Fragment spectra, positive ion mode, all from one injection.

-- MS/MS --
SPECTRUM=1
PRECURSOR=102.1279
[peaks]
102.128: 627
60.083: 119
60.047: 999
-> Ion formula probably C6H16N+. RT 72 s.

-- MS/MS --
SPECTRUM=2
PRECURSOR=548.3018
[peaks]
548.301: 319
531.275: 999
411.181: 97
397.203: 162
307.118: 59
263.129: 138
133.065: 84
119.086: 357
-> Likely formula C33H38O6 ([M+NH4]+, ion C33H42NO6+). (p = 0.90). RT 127 s.
Peak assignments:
548.301: C33H42NO6+ (precursor)
531.275: C33H39O6+ (loss of NH3)
411.181: C24H27O6+
397.203: C24H29O5+
307.118: C16H19O6+
263.129: C15H19O4+
133.065: C9H9O+
119.086: C9H11+

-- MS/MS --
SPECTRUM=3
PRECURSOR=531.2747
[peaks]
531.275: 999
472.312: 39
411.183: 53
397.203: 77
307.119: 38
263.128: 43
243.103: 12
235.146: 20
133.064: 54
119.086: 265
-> Ion formula probably C33H39O6+. This ion alone may not settle the call. (p = 0.85). RT 139 s.
Peak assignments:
531.275: C33H39O6+ (precursor)
411.183: C24H27O6+
397.203: C24H29O5+
307.119: C16H19O6+
263.128: C15H19O4+
243.103: C15H15O3+
133.064: C9H9O+
119.086: C9H11+

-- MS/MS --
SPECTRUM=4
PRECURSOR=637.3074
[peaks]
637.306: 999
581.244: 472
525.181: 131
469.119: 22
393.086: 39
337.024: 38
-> Ion formula probably C33H51O8P2+. This ion alone may not settle the call. (p = 0.64). RT 153 s.
Peak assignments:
637.306: C33H51O8P2+ (precursor)
581.244: C29H43O8P2+ (loss of C4H8)
525.181: C25H35O8P2+
469.119: C21H27O8P2+
393.086: C15H23O8P2+

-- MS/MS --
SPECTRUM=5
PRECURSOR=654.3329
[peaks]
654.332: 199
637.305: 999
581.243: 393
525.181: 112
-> Ion formula probably C33H54NO8P2+. (p = 0.51). RT 153 s.
Peak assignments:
654.332: C33H54NO8P2+ (precursor)
637.305: C33H51O8P2+ (loss of NH3)
581.243: C29H43O8P2+ (loss of C4H11N)
525.181: C25H35O8P2+
Possible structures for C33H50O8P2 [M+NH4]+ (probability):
38% CC(C)(C)c1ccc(OP2(=O)OCC3(CO2)COP(=O)(Oc2ccc(C(C)(C)C)cc2C(C)(C)C)OC3)c(C(C)(C)C)c1
62% other

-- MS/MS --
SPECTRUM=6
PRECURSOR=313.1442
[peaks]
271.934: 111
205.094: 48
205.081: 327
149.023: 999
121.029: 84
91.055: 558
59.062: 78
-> Likely Benzyl butyl phthalate, CCCCOC(=O)c1ccccc1C(=O)OCc1ccccc1 or a close isomer (C19H20O4, [M+H]+). Likely class: Benzene and substituted derivatives. (p = 0.71). RT 175 s.
Peak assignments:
149.023: C8H5O3+
121.029: C7H5O2+
91.055: C7H7+
Possible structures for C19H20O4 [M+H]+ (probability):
71% Benzyl butyl phthalate, CCCCOC(=O)c1ccccc1C(=O)OCc1ccccc1
29% other

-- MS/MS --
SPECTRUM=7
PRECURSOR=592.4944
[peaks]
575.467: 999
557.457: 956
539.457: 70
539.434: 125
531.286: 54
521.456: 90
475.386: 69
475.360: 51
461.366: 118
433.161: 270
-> Likely formula C36H62O5 ([M+NH4]+, ion C36H66NO5+). (p = 0.87). RT 176 s.
Peak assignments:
575.467: C36H63O5+ (loss of NH3)
557.457: C36H61O4+ (loss of H2O + NH3)
521.456: C33H61O4+ (loss of C3H5NO)
461.366: C29H49O4+

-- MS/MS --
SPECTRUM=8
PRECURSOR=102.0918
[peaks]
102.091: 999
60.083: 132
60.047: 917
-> Ion formula probably C5H12NO+. RT 185 s.

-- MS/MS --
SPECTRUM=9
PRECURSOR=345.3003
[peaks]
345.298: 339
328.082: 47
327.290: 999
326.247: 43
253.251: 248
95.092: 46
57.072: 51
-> The ion is C20H41O4+. A better scan would help confirm this. (p = 0.95). RT 187 s.
Peak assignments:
345.298: C20H41O4+ (precursor)
327.290: C20H39O3+ (loss of H2O)

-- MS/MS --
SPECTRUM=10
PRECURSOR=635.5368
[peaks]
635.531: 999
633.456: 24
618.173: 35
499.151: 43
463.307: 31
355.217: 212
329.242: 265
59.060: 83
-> Ion formula probably C38H71N2O5+. This ion alone may not settle the call. (p = 0.86). RT 189 s.
Peak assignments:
635.531: C38H71N2O5+ (precursor)
329.242: C17H33N2O4+
59.060: C2H7N2+

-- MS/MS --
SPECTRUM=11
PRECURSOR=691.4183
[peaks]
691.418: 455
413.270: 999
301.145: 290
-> The ion is C40H60NaO8+. A better scan would help confirm this. (p = 0.90). RT 207 s.
Peak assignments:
691.418: C40H60NaO8+ (precursor)
413.270: C26H37O4+
301.145: C18H21O4+

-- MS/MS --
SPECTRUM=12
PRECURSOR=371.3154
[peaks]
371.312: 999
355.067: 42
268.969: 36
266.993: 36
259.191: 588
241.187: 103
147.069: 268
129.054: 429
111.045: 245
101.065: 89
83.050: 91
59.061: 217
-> Low-mass fragments fit 111.045 C6H7O2+, 59.061 C2H7N2+. No confident formula. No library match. RT 234 s.

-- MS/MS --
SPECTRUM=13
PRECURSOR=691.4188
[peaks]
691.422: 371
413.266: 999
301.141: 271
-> The ion is C40H60NaO8+. A better scan would help confirm this. (p = 0.92). RT 237 s.
Peak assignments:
691.422: C40H60NaO8+ (precursor)
301.141: C16H22NaO4+

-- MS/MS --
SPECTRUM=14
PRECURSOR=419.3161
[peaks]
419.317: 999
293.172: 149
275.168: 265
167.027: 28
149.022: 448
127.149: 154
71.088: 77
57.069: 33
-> The ion is C26H43O4+. A better scan would help confirm this. RT 261 s.

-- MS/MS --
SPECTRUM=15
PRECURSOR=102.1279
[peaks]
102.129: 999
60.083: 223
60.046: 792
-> Ion formula probably C6H16N+. May be an in-source fragment. RT 264 s.

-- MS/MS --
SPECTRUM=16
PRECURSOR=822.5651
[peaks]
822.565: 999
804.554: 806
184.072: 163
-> Probably PC 38:6;O, C46H80NO9P, as [M+H]+. (p = 0.83). RT 266 s.
Peak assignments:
822.565: C46H81NO9P+ (precursor)
804.554: C46H79NO8P+ (loss of H2O)
184.072: C5H15NO4P+

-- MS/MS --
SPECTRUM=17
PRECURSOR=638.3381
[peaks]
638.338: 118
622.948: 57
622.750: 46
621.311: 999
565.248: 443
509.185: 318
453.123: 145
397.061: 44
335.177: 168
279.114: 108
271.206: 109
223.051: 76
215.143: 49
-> Ion formula probably C33H54NO7P2+. (p = 0.59). RT 282 s.
Peak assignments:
638.338: C33H54NO7P2+ (precursor)
621.311: C33H51O7P2+ (loss of NH3)
565.248: C29H43O7P2+ (loss of C4H11N)
509.185: C25H35O7P2+
453.123: C21H27O7P2+
397.061: C17H19O7P2+
279.114: C15H20O3P+
271.206: C19H27O+
223.051: C11H12O3P+
215.143: C15H19O+
Possible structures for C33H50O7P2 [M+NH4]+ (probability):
39% CC(C)(C)c1ccc(OP2OCC3(CO2)COP(=O)(Oc2ccc(C(C)(C)C)cc2C(C)(C)C)OC3)c(C(C)(C)C)c1
61% other

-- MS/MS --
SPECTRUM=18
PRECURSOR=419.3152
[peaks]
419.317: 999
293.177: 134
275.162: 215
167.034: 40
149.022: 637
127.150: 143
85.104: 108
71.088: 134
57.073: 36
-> The ion is C26H43O4+. This ion alone may not settle the call. RT 292 s.

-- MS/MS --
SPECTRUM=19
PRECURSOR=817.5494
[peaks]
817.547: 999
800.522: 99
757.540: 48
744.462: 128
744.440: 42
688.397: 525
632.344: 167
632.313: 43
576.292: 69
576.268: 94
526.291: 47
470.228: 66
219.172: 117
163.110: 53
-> Ion formula probably C48H73N4O7+. A better scan would help confirm this. (p = 0.67). RT 306 s.
Peak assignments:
817.547: C48H73N4O7+ (precursor)
800.522: C48H70N3O7+ (loss of NH3)
744.462: C44H62N3O7+ (loss of C4H11N)
688.397: C40H54N3O7+
632.344: C37H48N2O7+•
576.292: C34H42NO7+
576.268: C32H38N3O7+
526.291: C29H40N3O6+
470.228: C25H32N3O6+
219.172: C10H23N2O3+
163.110: C9H13N3+•

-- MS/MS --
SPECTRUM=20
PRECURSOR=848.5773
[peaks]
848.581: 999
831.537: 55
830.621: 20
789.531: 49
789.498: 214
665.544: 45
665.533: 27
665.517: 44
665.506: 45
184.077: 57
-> Ion formula probably C46H84NNaO9P+. RT 340 s.

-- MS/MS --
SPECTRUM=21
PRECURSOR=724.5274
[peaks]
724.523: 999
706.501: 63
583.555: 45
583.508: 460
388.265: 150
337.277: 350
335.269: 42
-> A weak lead: PE O-36:5, C41H74NO7P, [M+H]+. A better scan would help confirm this. (p = 0.64). RT 384 s.
Peak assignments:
724.523: C41H75NO7P+ (precursor)
583.508: C39H67O3+
388.265: C27H34NO+
337.277: C24H35N+•
335.269: C18H40O3P+

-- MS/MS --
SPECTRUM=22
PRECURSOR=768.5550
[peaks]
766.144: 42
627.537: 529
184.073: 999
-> Ion formula probably C43H79NO8P+. Likely class: Glycerophospholipids. (p = 0.82). RT 410 s.
Peak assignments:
627.537: C41H71O4+
184.073: C5H15NO4P+

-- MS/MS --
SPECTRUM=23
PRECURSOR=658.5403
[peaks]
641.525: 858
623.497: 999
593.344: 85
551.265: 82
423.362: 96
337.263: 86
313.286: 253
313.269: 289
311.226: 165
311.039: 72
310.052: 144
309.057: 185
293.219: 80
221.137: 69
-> The ion is C41H72NO5+. A better scan would help confirm this. RT 451 s.

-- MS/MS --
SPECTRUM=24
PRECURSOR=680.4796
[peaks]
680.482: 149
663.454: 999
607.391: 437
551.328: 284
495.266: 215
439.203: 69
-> [M+NH4]+ of C42H63O4P; best candidate, uncertain: Tris(2,4-di-tert-butylphenyl)phosphate, CC(C)(C)c1ccc(OP(=O)(Oc2ccc(C(C)(C)C)cc2C(C)(C)C)Oc2ccc(C(C)(C)C)cc2C(C)(C)C)c(C(C)(C)C)c1. Likely class: Organic phosphoric acids and derivatives. (p = 0.61). RT 454 s.
Peak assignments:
680.482: C42H67NO4P+ (precursor)
663.454: C42H64O4P+ (loss of NH3)
607.391: C38H56O4P+ (loss of C4H11N)
551.328: C34H48O4P+
495.266: C30H40O4P+
439.203: C26H32O4P+
Possible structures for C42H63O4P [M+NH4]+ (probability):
61% Tris(2,4-di-tert-butylphenyl)phosphate, CC(C)(C)c1ccc(OP(=O)(Oc2ccc(C(C)(C)C)cc2C(C)(C)C)Oc2ccc(C(C)(C)C)cc2C(C)(C)C)c(C(C)(C)C)c1
4% tris(3,5-ditert-butylphenyl) phosphate, CC(C)(C)c1cc(OP(=O)(Oc2cc(C(C)(C)C)cc(C(C)(C)C)c2)Oc2cc(C(C)(C)C)cc(C(C)(C)C)c2)cc(C(C)(C)C)c1
35% other

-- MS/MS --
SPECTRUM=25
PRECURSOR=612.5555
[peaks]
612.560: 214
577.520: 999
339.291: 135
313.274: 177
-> Likely formula C37H70O5 ([M+NH4]+, ion C37H74NO5+). Likely class: Glycerolipids. (p = 0.90). RT 486 s.
Peak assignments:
612.560: C37H74NO5+ (precursor)
577.520: C37H69O4+ (loss of H2O + NH3)
339.291: C21H39O3+
313.274: C19H37O3+

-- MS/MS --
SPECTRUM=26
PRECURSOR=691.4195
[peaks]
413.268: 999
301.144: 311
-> The ion is C40H60NaO8+. A better scan would help confirm this. (p = 0.90). RT 487 s.
Peak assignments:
301.144: C18H21O4+

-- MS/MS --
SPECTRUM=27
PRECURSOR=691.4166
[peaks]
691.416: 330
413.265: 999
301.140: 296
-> The ion is C40H60NaO8+. A better scan would help confirm this. (p = 0.92). RT 504 s.
Peak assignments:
691.416: C40H60NaO8+ (precursor)
413.265: C24H38NaO4+
301.140: C16H22NaO4+

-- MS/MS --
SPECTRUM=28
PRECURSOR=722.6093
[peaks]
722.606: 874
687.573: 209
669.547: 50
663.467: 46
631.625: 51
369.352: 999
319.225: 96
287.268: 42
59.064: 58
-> Probably CE 20:4;O2, C47H76O4, as [M+NH4]+. (p = 0.90). RT 512 s.
Peak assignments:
722.606: C47H80NO4+ (precursor)
687.573: C47H75O3+ (loss of H2O + NH3)
369.352: C27H45+
319.225: C20H31O3+

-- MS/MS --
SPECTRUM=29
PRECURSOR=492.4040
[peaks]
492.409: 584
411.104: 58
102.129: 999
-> Ion formula probably C30H54NO4+. (p = 0.75). RT 516 s.
Peak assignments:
492.409: C30H54NO4+ (precursor)
102.129: C6H16N+

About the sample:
Sample metadata: run type: pooled QC
Title: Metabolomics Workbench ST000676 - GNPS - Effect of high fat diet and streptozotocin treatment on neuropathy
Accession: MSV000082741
